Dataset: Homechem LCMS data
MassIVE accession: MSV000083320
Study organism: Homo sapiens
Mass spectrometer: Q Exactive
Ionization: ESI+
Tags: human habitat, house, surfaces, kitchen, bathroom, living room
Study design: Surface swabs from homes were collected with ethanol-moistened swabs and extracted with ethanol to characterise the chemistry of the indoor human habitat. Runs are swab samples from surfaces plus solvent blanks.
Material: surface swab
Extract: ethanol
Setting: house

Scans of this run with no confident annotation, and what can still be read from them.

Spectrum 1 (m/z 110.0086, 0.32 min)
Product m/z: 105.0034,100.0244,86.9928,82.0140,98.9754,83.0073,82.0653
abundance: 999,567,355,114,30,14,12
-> Likely magnesium adduct ion: MgC3H4NO2+. Confidence 0.96.

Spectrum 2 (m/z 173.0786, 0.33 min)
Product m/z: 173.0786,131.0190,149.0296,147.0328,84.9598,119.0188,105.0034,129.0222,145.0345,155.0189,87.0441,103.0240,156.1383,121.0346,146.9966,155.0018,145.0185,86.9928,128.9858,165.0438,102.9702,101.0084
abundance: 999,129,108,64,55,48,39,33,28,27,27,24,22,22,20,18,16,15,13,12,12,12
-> Ion formula C6H14NaO4+; adduct and structure open. This ion alone may not settle the call.

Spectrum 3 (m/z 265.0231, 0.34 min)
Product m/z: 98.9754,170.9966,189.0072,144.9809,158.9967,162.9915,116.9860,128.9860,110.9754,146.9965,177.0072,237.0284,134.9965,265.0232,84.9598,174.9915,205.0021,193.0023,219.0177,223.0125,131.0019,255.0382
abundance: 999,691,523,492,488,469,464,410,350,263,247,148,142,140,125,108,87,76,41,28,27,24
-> Likely calcium adduct ion: CaC7H13O8+. Confidence 0.97.

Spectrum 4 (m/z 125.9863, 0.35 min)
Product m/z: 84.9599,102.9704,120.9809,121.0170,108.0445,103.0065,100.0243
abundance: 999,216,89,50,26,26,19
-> Likely inorganic or metal-containing ion. Confidence 0.80.

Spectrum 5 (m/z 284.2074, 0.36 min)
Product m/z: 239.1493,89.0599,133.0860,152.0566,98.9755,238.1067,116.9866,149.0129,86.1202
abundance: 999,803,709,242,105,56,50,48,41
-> Tentative composition C12H30NO6+. Confidence 0.58.
Possible structures for C12H26O6 [M+NH4]+ (probability): 0.26 3,6,9,12,15-Pentaoxaheptadecan-1-ol, CCOCCOCCOCCOCCOCCO; 0.74 something else
Fragment ions: 89.0599 C4H9O2+ (C8H21NO4 lost); 133.0860 C6H13O3+ (C6H17NO3 lost); 239.1493 C10H23O6+ (C2H7N lost)

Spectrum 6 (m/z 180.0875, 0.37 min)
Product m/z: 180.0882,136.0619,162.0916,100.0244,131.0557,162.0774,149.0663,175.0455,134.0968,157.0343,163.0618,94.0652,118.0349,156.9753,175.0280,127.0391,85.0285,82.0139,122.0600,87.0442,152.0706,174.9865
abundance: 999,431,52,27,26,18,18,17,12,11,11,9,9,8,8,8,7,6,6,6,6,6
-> Tentative composition C7H10N5O+. Confidence 0.61.
Possible structures for C7H9N5O [M+H]+ (probability): 0.29 2-(6-aminopurin-9-yl)ethanol, Nc1ncnc2c1ncn2CCO; 0.11 2-(6-imino-7H-purin-1-yl)ethanol, N=c1c2[nH]cnc2ncn1CCO; 0.60 something else
Fragment ions: 136.0619 C5H6N5+ (C2H4O lost); 162.0774 C7H8N5+ (H2O lost); 180.0882 precursor

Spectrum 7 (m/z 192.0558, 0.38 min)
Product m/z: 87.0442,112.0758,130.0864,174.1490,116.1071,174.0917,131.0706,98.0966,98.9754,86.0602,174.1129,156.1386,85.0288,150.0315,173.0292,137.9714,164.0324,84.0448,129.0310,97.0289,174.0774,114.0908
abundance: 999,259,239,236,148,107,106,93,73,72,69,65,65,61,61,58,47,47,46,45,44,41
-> By mass alone: 131.0706 C6H11O3+, 130.0864 C6H12NO2+, 112.0758 C6H10NO+.

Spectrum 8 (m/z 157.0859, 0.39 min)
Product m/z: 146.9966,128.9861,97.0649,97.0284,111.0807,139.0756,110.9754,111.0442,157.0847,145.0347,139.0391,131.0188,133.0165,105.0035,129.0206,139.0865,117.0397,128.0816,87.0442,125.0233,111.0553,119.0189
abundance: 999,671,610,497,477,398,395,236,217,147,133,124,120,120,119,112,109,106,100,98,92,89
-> Ion formula C8H13O3+; adduct and structure open. This scan alone may not settle the call.

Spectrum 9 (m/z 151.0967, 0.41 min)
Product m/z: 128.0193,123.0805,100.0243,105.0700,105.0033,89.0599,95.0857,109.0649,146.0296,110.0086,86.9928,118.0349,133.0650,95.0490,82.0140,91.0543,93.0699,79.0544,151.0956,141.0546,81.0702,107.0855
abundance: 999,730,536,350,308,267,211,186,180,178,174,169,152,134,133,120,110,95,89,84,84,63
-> Tentative composition C6H15O4+. Much of the strong signal is not assigned to this ion.

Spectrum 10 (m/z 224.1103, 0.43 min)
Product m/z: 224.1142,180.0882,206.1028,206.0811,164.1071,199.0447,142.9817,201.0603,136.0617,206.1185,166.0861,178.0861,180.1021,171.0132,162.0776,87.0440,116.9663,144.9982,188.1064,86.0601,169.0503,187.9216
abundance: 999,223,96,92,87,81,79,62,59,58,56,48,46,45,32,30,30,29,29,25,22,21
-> By mass alone: 164.1071 C10H14NO+, 86.0601 C4H8NO+.

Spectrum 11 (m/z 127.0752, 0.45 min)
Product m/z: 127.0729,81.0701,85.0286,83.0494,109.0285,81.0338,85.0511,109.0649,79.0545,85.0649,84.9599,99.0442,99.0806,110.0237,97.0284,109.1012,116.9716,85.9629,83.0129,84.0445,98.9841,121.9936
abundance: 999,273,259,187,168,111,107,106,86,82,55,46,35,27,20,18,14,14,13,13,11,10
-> Neutral losses: H2O to 109.0649, C3H6 to 85.0286, CH2O2 to 81.0701, C2H6O to 81.0338. Candidate ion formulas, none certain: C7H11O2+, score 0.85. Assuming C7H11O2+: main product ions: 109.0649 C7H9O+, 99.0806 C6H11O+, 99.0442 C5H7O2+, 97.0284 C5H5O2+, 85.0649 C5H9O+, 85.0286 C4H5O2+, 83.0494 C5H7O+, 83.0129 C4H3O2+, 81.0701 C6H9+, 81.0338 C5H5O+, 79.0545 C6H7+.

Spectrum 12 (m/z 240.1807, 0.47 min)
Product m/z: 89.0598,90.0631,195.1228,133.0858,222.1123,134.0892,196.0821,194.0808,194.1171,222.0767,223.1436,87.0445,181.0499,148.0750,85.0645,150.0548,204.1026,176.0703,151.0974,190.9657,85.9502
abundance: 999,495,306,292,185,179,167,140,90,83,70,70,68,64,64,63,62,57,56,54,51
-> Ion C10H26NO5+, likely [M+NH4]+ of C10H22O5; structure open.

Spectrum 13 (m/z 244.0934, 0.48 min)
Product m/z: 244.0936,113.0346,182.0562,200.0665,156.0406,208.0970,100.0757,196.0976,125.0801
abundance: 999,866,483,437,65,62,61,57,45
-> Tentative composition C9H14N3O5+. This scan alone may not settle the call. Confidence 0.75.
Fragment ions: 100.0757 C5H10NO+ (C4H4N2O4 lost); 113.0346 C4H5N2O2+ (C5H9NO3 lost); 156.0406 C5H6N3O3+ (C4H8O2 lost); 182.0562 C7H8N3O3+ (C2H6O2 lost); 200.0665 C7H10N3O4+ (C2H4O lost); 244.0936 precursor

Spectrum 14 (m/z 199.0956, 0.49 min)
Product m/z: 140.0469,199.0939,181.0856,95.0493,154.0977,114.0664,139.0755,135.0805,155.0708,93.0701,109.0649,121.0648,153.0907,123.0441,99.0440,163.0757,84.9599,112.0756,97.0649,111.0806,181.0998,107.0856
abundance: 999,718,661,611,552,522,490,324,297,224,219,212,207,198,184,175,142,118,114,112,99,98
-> Neutral losses: H2O to 181.0856, CH2O2 to 153.0907, C2H4O2 to 139.0755, CH2O2 + H2O to 135.0805. By mass alone: 155.0708 C8H11O3+, 154.0977 C7H12N3O+, 135.0805 C9H11O+, 123.0441 C7H7O2+, 121.0648 C8H9O+, 114.0664 C4H8N3O+, 111.0806 C7H11O+, 109.0649 C7H9O+, 107.0856 C8H11+, 99.0440 C5H7O2+, 97.0649 C6H9O+, 95.0493 C6H7O+, 93.0701 C7H9+.

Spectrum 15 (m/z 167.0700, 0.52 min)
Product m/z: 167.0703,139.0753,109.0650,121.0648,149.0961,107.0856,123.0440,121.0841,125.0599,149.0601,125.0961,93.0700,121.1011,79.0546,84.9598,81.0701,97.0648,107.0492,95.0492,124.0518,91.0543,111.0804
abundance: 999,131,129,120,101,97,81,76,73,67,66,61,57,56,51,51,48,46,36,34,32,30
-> Ion C9H11O3+, likely [M+H]+ of C9H10O3; structure open. Confidence 0.70.
Fragment ions: 79.0546 C6H7+ (C3H4O3 lost); 81.0701 C6H9+ (C3H2O3 lost); 91.0543 C7H7+ (C2H4O3 lost); 93.0700 C7H9+ (C2H2O3 lost); 95.0492 C6H7O+ (C3H4O2 lost); 97.0648 C6H9O+ (C3H2O2 lost); 107.0492 C7H7O+ (C2H4O2 lost); 109.0650 C7H9O+ (C2H2O2 lost); 111.0804 C7H11O+ (C2O2 lost); 121.0648 C8H9O+ (CH2O2 lost); 123.0440 C7H7O2+ (C2H4O lost); 124.0518 C7H8O2+•; 125.0599 C7H9O2+ (C2H2O lost); 139.0753 C8H11O2+ (CO lost); 149.0601 C9H9O2+ (H2O lost); 167.0703 precursor

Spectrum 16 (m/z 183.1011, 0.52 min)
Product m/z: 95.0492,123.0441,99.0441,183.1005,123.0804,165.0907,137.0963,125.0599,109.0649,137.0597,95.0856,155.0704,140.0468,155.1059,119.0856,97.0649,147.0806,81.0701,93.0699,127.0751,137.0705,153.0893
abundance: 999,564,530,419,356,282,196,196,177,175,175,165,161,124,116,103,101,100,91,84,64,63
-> Ion C10H15O3+, likely [M+H]+ of C10H14O3; structure open. Confidence 0.84.
Fragment ions: 81.0701 C6H9+ (C4H6O3 lost); 93.0699 C7H9+ (C3H6O3 lost); 95.0492 C6H7O+ (C4H8O2 lost); 95.0856 C7H11+ (C3H4O3 lost); 97.0649 C6H9O+ (C4H6O2 lost); 99.0441 C5H7O2+ (C5H8O lost); 109.0649 C7H9O+ (C3H6O2 lost); 119.0856 C9H11+ (CH2O2 + H2O lost); 123.0441 C7H7O2+ (C3H8O lost); 123.0804 C8H11O+ (C2H4O2 lost); 125.0599 C7H9O2+ (C3H6O lost); 127.0751 C7H11O2+ (C3H4O lost); 137.0597 C8H9O2+ (C2H6O lost); 137.0963 C9H13O+ (CH2O2 lost); 140.0468 C7H8O3+•; 147.0806 C10H11O+ (2 H2O lost); 155.0704 C8H11O3+ (C2H4 lost); 155.1059 C9H15O2+ (CO lost); 165.0907 C10H13O2+ (H2O lost); 183.1005 precursor

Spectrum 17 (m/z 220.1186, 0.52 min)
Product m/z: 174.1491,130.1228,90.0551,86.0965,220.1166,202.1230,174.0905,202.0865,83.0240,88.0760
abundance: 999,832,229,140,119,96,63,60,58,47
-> Ion formula C9H18NO5+; adduct and structure open. Confidence 0.90.
Fragment ions: 86.0965 C5H12N+ (C4H6O5 lost); 88.0760 C4H10NO+ (C5H8O4 lost); 90.0551 C3H8NO2+ (C6H10O3 lost); 130.1228 C7H16NO+ (C2H2O4 lost); 220.1166 precursor

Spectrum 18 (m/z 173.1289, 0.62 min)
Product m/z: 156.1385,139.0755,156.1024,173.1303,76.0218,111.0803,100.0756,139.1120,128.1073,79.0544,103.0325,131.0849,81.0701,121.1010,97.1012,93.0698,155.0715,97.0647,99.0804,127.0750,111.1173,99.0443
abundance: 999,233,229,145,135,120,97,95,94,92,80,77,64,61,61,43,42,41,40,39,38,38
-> Tentative composition C8H17N2O2+. This scan alone may not settle the call.

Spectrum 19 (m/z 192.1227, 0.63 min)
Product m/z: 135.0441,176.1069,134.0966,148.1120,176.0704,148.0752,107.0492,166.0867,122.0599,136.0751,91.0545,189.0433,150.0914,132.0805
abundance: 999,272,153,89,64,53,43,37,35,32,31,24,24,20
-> Tentative composition C8H18NO4+. This scan alone may not settle the call. Much of the strong signal is not assigned to this ion.

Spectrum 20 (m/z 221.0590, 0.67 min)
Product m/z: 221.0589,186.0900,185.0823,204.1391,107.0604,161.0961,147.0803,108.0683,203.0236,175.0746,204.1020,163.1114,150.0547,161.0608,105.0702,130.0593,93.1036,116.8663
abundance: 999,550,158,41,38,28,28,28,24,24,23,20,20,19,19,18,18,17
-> Ion C10H10ClN4+, likely [M+H]+ of C10H9ClN4; structure open. Confidence 0.88.
Fragment ions: 107.0604 C6H7N2+ (C4H3ClN2 lost); 185.0823 C10H9N4+ (HCl lost); 186.0900 C10H10N4+•; 221.0589 precursor

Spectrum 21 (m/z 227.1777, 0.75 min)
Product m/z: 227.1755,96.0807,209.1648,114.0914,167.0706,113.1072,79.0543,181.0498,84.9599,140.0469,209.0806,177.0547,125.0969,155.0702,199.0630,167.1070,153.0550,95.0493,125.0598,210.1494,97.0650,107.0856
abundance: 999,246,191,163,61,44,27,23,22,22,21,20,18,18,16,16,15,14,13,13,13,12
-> Possibly a dimer of the ion at 114.0914. By mass alone: 167.1070 C10H15O2+, 107.0856 C8H11+, 79.0543 C6H7+.

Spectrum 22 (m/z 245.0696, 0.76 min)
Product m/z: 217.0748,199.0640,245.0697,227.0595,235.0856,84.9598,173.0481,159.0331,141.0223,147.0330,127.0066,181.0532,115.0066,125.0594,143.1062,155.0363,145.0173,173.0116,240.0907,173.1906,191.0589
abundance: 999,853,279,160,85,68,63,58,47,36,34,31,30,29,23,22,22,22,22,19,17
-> Likely metal adduct ion. Confidence 0.85.
